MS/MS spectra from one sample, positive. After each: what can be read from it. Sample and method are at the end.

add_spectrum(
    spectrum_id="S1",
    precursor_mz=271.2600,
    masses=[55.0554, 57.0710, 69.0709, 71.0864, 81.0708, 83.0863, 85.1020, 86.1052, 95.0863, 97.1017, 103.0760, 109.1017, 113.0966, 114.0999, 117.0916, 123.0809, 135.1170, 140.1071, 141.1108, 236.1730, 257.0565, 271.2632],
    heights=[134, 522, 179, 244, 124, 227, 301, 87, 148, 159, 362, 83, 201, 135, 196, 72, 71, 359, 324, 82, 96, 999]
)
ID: Low-mass fragments fit 71.0864 C5H11+, 69.0709 C5H9+, 57.0710 C4H9+. No confident formula. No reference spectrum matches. RT = 41.6 min

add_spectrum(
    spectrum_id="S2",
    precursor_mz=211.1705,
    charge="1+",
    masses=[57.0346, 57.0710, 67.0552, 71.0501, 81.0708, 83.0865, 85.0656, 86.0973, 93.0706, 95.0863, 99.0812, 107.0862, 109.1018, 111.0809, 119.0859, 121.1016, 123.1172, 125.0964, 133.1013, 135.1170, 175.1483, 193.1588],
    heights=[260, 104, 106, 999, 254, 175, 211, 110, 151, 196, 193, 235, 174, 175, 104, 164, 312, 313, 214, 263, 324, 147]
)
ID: Mass differences fit H2O to 193.1588, 2 H2O to 175.1483. Low-mass fragments fit 135.1170 C10H15+, 123.1172 C9H15+, 121.1016 C9H13+, 111.0809 C7H11O+, 109.1018 C8H13+, 107.0862 C8H11+, 99.0812 C6H11O+, 95.0863 C7H11+, 93.0706 C7H9+, 85.0656 C5H9O+, 83.0865 C6H11+, 81.0708 C6H9+, 71.0501 C4H7O+, 67.0552 C5H7+, 57.0710 C4H9+, 57.0346 C3H5O+. No confident formula. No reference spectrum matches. RT = 41.6 min

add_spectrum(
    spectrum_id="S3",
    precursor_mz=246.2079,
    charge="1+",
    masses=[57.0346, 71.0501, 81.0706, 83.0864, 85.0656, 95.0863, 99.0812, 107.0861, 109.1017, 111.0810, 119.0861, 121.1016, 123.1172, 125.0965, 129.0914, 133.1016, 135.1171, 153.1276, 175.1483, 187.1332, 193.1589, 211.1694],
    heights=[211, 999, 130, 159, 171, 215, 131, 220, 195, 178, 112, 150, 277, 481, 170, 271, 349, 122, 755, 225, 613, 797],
    assignment=["C3H5O+", "C4H7O+", "C6H9+", "C6H11+", "C5H9O+", "C7H11+", "C6H11O+", "C8H11+", "C8H13+", "C7H11O+", "C9H11+", "C9H13+", "C9H15+", "C8H13O+", "C7H13O2+", "C10H13+", "C10H15+", "C10H17O+ (loss of C3H11NO2)", "C13H19+ (loss of H9NO3)", "C10H19O3+ (loss of C3H9N)", "C13H21O+ (loss of 2 H2O + NH3)", "C13H23O2+ (loss of H2O + NH3)"]
)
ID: C13H28NO3+; most likely C13H24O3 as [M+NH4]+. No structure assigned. RT = 41.6 min

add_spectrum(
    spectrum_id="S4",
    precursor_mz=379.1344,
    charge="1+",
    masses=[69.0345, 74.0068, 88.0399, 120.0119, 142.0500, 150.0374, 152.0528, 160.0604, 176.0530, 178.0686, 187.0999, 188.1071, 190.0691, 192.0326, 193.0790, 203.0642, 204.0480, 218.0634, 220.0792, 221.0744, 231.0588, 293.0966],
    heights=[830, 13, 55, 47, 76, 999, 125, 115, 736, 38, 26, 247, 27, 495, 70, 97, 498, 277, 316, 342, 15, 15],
    assignment=["C4H5O+", "", "C3H6NO2+", "C3H6NO2S+", "C6H8NO3+", "C8H8NS+", "C8H10NS+", "C6H10NO4+", "C10H10NS+", "", "", "C12H14NO+", "", "C6H10NO4S+", "C10H13N2S+", "C11H11N2S+", "C11H10NOS+", "C12H12NOS+", "C12H14NOS+", "C11H13N2OS+", "", ""]
)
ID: Tentative composition C18H23N2O5S+. RT = 41.6 min

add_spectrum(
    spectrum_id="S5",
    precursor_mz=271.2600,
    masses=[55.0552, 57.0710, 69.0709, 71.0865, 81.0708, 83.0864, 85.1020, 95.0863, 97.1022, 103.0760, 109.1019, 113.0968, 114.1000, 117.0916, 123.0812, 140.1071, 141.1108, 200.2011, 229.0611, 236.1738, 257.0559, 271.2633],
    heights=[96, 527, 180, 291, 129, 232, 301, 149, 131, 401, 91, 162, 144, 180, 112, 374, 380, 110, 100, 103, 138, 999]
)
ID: Low-mass fragments fit 71.0865 C5H11+, 69.0709 C5H9+, 55.0552 C4H7+. No confident formula. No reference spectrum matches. RT = 41.7 min

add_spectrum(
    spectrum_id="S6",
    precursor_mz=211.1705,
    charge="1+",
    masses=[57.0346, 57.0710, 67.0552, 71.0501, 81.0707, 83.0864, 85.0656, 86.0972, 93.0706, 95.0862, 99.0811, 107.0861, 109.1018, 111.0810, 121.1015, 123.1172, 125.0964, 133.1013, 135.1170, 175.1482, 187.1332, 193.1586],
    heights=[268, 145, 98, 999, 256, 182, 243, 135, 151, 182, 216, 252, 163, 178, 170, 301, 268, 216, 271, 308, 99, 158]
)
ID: Mass differences fit H2O to 193.1586, 2 H2O to 175.1482. Low-mass fragments fit 135.1170 C10H15+, 123.1172 C9H15+, 121.1015 C9H13+, 111.0810 C7H11O+, 109.1018 C8H13+, 107.0861 C8H11+, 99.0811 C6H11O+, 95.0862 C7H11+, 93.0706 C7H9+, 85.0656 C5H9O+, 83.0864 C6H11+, 81.0707 C6H9+, 71.0501 C4H7O+, 67.0552 C5H7+, 57.0346 C3H5O+. No confident formula. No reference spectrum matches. RT = 41.7 min

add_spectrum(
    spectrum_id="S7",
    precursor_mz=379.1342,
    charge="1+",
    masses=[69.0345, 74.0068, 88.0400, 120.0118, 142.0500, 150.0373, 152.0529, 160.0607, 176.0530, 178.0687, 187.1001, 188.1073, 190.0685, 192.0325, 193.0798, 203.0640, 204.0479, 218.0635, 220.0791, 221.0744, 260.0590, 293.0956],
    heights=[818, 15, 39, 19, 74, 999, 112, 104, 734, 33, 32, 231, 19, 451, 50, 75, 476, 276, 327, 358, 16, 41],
    assignment=["C4H5O+", "", "", "", "C6H8NO3+", "C8H8NS+", "C8H10NS+", "C6H10NO4+", "C10H10NS+", "", "", "C12H14NO+", "", "C6H10NO4S+", "C10H13N2S+", "C11H11N2S+", "C11H10NOS+", "C12H12NOS+", "C12H14NOS+", "C11H13N2OS+", "", "C14H17N2O3S+ (loss of C4H6O2)"]
)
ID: Tentative composition C18H23N2O5S+. RT = 41.7 min

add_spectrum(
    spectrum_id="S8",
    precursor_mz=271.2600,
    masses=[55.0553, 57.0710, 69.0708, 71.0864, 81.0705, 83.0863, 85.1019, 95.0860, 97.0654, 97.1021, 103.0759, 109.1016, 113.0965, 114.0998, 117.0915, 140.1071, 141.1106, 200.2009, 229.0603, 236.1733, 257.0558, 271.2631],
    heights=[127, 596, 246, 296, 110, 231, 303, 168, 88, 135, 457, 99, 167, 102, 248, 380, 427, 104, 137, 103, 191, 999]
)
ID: Low-mass fragments fit 71.0864 C5H11+, 69.0708 C5H9+, 57.0710 C4H9+. No confident formula. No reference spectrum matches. RT = 41.7 min

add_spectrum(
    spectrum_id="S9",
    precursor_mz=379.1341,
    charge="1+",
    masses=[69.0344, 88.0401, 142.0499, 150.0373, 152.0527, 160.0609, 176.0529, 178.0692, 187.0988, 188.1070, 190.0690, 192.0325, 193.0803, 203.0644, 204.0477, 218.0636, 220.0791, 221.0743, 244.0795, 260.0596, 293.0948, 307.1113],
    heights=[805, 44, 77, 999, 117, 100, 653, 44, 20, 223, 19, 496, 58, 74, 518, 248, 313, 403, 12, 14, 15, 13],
    assignment=["C4H5O+", "C3H6NO2+", "C6H8NO3+", "C8H8NS+", "C8H10NS+", "C6H10NO4+", "C10H10NS+", "C10H12NS+", "", "C12H14NO+", "", "C6H10NO4S+", "C10H13N2S+", "C11H11N2S+", "C11H10NOS+", "C12H12NOS+", "C12H14NOS+", "C11H13N2OS+", "", "", "", ""]
)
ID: Tentative composition C18H23N2O5S+. RT = 41.7 min

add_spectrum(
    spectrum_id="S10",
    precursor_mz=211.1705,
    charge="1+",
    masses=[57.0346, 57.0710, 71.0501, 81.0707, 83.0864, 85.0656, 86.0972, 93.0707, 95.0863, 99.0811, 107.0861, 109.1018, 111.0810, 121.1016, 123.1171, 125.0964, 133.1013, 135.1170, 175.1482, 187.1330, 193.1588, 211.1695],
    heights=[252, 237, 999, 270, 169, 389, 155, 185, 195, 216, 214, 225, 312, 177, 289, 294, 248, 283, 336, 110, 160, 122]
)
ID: Mass differences fit H2O to 193.1588, 2 H2O to 175.1482. Low-mass fragments fit 135.1170 C10H15+, 123.1171 C9H15+, 121.1016 C9H13+, 111.0810 C7H11O+, 109.1018 C8H13+, 107.0861 C8H11+, 99.0811 C6H11O+, 95.0863 C7H11+, 93.0707 C7H9+, 85.0656 C5H9O+, 83.0864 C6H11+, 81.0707 C6H9+, 71.0501 C4H7O+, 57.0710 C4H9+, 57.0346 C3H5O+. No confident formula. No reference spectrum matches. RT = 41.7 min

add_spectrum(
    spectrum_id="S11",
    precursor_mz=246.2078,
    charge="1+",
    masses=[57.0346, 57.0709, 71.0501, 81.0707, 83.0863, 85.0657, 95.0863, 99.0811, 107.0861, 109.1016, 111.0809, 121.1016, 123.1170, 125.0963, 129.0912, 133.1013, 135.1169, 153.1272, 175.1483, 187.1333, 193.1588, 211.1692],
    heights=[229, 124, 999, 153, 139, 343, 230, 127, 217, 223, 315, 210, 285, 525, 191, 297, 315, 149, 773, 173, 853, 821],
    assignment=["C3H5O+", "C4H9+", "C4H7O+", "C6H9+", "C6H11+", "C5H9O+", "C7H11+", "C6H11O+", "C8H11+", "C8H13+", "C7H11O+", "C9H13+", "C9H15+", "C8H13O+", "C7H13O2+", "C10H13+", "C10H15+", "C10H17O+ (loss of C3H11NO2)", "C13H19+ (loss of H9NO3)", "C10H19O3+ (loss of C3H9N)", "C13H21O+ (loss of 2 H2O + NH3)", "C13H23O2+ (loss of H2O + NH3)"]
)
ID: C13H28NO3+; most likely C13H24O3 as [M+NH4]+. No structure assigned. RT = 41.7 min

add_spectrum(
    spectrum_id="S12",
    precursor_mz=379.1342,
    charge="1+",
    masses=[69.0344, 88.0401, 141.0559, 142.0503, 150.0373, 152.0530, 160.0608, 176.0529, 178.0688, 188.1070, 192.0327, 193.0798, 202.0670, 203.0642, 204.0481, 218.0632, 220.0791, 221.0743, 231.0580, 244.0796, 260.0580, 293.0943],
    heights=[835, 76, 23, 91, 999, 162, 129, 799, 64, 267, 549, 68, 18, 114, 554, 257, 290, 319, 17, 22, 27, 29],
    assignment=["C4H5O+", "C3H6NO2+", "", "C6H8NO3+", "C8H8NS+", "C8H10NS+", "C6H10NO4+", "C10H10NS+", "C10H12NS+", "C12H14NO+", "C6H10NO4S+", "C10H13N2S+", "", "C11H11N2S+", "C11H10NOS+", "C12H12NOS+", "C12H14NOS+", "C11H13N2OS+", "", "", "", ""]
)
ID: Tentative composition C18H23N2O5S+. RT = 41.7 min

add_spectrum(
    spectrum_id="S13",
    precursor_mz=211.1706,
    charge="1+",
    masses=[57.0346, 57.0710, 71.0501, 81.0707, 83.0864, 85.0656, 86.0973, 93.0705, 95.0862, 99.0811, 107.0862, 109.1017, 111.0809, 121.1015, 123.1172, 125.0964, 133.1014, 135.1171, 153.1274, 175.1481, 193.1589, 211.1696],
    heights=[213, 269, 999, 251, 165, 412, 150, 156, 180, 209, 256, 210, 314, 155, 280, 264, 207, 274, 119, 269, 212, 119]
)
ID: Mass differences fit H2O to 193.1589, 2 H2O to 175.1481. Low-mass fragments fit 135.1171 C10H15+, 123.1172 C9H15+, 121.1015 C9H13+, 111.0809 C7H11O+, 109.1017 C8H13+, 107.0862 C8H11+, 99.0811 C6H11O+, 95.0862 C7H11+, 93.0705 C7H9+, 85.0656 C5H9O+, 83.0864 C6H11+, 81.0707 C6H9+, 71.0501 C4H7O+, 57.0346 C3H5O+. No confident formula. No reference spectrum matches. RT = 41.7 min

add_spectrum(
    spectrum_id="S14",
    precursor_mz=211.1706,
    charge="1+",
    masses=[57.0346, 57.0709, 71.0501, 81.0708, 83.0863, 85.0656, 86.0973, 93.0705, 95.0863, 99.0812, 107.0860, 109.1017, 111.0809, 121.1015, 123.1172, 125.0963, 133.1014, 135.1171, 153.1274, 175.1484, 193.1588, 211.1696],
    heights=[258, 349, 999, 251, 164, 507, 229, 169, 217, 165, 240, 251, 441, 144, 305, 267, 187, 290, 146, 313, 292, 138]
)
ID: Mass differences fit H2O to 193.1588, 2 H2O to 175.1484. Low-mass fragments fit 135.1171 C10H15+, 123.1172 C9H15+, 121.1015 C9H13+, 111.0809 C7H11O+, 109.1017 C8H13+, 107.0860 C8H11+, 99.0812 C6H11O+, 95.0863 C7H11+, 93.0705 C7H9+, 85.0656 C5H9O+, 83.0863 C6H11+, 81.0708 C6H9+, 71.0501 C4H7O+, 57.0709 C4H9+, 57.0346 C3H5O+. No confident formula. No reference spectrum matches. RT = 41.8 min

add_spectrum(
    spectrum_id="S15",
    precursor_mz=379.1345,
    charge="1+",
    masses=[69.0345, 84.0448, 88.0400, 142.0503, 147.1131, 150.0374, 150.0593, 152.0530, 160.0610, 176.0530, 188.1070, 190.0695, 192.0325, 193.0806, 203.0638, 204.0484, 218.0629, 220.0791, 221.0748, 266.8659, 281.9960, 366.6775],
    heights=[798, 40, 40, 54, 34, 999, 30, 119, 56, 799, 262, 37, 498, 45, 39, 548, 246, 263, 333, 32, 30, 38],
    assignment=["C4H5O+", "C4H6NO+", "C3H6NO2+", "C6H8NO3+", "", "C8H8NS+", "", "C8H10NS+", "C6H10NO4+", "C10H10NS+", "C12H14NO+", "", "C6H10NO4S+", "C10H13N2S+", "", "C11H10NOS+", "C12H12NOS+", "C12H14NOS+", "C11H13N2OS+", "", "", ""]
)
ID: Tentative composition C18H23N2O5S+. RT = 41.8 min

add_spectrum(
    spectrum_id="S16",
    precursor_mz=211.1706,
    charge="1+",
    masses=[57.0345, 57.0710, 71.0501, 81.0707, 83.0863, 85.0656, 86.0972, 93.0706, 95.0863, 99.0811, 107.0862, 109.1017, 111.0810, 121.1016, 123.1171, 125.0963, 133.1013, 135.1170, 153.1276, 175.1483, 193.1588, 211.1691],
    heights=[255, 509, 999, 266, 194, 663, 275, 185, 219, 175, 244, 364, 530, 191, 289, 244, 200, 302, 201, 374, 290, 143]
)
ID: Mass differences fit H2O to 193.1588, 2 H2O to 175.1483. Low-mass fragments fit 135.1170 C10H15+, 123.1171 C9H15+, 121.1016 C9H13+, 111.0810 C7H11O+, 109.1017 C8H13+, 107.0862 C8H11+, 99.0811 C6H11O+, 95.0863 C7H11+, 93.0706 C7H9+, 85.0656 C5H9O+, 83.0863 C6H11+, 81.0707 C6H9+, 71.0501 C4H7O+, 57.0710 C4H9+, 57.0345 C3H5O+. No confident formula. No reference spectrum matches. RT = 41.8 min

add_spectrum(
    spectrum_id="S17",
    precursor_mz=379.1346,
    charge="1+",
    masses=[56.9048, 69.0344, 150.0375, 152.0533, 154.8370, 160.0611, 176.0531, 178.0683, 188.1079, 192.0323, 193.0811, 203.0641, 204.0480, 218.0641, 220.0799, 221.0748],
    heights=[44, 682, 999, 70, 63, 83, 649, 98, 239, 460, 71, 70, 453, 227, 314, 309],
    assignment=["", "C4H5O+", "C8H8NS+", "C8H10NS+", "", "C6H10NO4+", "C10H10NS+", "C10H12NS+", "C12H14NO+", "", "", "C11H11N2S+", "C11H10NOS+", "C12H12NOS+", "C12H14NOS+", "C11H13N2OS+"]
)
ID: Tentative composition C18H23N2O5S+. RT = 41.8 min

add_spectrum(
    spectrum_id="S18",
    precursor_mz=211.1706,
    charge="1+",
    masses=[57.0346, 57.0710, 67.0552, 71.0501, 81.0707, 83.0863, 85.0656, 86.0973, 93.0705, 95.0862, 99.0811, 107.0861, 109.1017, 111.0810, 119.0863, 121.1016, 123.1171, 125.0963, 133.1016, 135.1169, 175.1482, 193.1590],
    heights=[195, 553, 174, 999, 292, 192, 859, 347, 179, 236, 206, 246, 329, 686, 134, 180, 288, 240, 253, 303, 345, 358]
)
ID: Mass differences fit H2O to 193.1590, 2 H2O to 175.1482. Low-mass fragments fit 135.1169 C10H15+, 123.1171 C9H15+, 121.1016 C9H13+, 111.0810 C7H11O+, 109.1017 C8H13+, 107.0861 C8H11+, 99.0811 C6H11O+, 95.0862 C7H11+, 93.0705 C7H9+, 85.0656 C5H9O+, 83.0863 C6H11+, 81.0707 C6H9+, 71.0501 C4H7O+, 67.0552 C5H7+, 57.0710 C4H9+. No confident formula. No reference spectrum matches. RT = 41.8 min

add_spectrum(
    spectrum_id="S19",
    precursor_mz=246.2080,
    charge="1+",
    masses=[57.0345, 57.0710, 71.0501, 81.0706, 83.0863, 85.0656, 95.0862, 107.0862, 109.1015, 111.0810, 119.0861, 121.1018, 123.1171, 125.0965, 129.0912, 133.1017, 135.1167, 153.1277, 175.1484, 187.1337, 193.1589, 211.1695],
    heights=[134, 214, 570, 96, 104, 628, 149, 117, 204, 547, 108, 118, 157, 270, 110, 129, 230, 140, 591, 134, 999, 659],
    assignment=["C3H5O+", "C4H9+", "C4H7O+", "C6H9+", "C6H11+", "C5H9O+", "C7H11+", "C8H11+", "C8H13+", "C7H11O+", "C9H11+", "C9H13+", "C9H15+", "C8H13O+", "C7H13O2+", "C10H13+", "C10H15+", "C10H17O+ (loss of C3H11NO2)", "C13H19+ (loss of H9NO3)", "C10H19O3+ (loss of C3H9N)", "C13H21O+ (loss of 2 H2O + NH3)", "C13H23O2+ (loss of H2O + NH3)"]
)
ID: C13H28NO3+; most likely C13H24O3 as [M+NH4]+. No structure assigned. RT = 41.8 min

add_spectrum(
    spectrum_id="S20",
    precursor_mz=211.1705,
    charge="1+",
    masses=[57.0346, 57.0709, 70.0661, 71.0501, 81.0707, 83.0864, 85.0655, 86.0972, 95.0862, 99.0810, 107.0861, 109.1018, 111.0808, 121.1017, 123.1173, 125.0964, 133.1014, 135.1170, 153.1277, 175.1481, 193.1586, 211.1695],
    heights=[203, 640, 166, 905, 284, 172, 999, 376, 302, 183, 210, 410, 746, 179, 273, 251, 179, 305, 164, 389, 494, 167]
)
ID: Mass differences fit H2O to 193.1586, 2 H2O to 175.1481. Low-mass fragments fit 135.1170 C10H15+, 123.1173 C9H15+, 121.1017 C9H13+, 111.0808 C7H11O+, 109.1018 C8H13+, 107.0861 C8H11+, 99.0810 C6H11O+, 95.0862 C7H11+, 85.0655 C5H9O+, 83.0864 C6H11+, 81.0707 C6H9+, 71.0501 C4H7O+, 57.0709 C4H9+, 57.0346 C3H5O+. No confident formula. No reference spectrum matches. RT = 41.8 min

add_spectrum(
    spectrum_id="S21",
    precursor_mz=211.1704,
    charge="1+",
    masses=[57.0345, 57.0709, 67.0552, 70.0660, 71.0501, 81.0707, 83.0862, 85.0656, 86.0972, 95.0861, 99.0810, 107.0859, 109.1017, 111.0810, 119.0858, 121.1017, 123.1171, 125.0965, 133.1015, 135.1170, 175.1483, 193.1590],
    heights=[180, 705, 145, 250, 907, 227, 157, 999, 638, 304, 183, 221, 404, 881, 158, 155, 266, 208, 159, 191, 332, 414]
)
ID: Mass differences fit H2O to 193.1590, 2 H2O to 175.1483. Low-mass fragments fit 135.1170 C10H15+, 123.1171 C9H15+, 121.1017 C9H13+, 111.0810 C7H11O+, 109.1017 C8H13+, 107.0859 C8H11+, 99.0810 C6H11O+, 95.0861 C7H11+, 85.0656 C5H9O+, 83.0862 C6H11+, 81.0707 C6H9+, 71.0501 C4H7O+, 67.0552 C5H7+, 57.0709 C4H9+, 57.0345 C3H5O+. No confident formula. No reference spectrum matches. RT = 41.9 min

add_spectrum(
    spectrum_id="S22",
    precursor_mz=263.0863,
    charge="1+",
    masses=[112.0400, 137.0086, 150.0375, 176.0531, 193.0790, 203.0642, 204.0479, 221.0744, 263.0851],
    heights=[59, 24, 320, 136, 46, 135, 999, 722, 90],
    assignment=["C5H6NO2+", "", "C8H8NS+", "C10H10NS+ (loss of C3H5NO2)", "C10H13N2S+ (loss of C3H2O2)", "C11H11N2S+ (loss of C2H4O2)", "C11H10NOS+ (loss of C2H5NO)", "C11H13N2OS+ (loss of C2H2O)", "C13H15N2O2S+ precursor"]
)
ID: Tentative composition C13H15N2O2S+. RT = 41.9 min

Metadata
Organism: Streptomyces coelicolor
MS platform: Diones UltiMate 3000
Preparation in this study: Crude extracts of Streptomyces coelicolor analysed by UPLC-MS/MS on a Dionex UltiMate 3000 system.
Project: Streptomyces data August 2019
Tags: Streptomyces
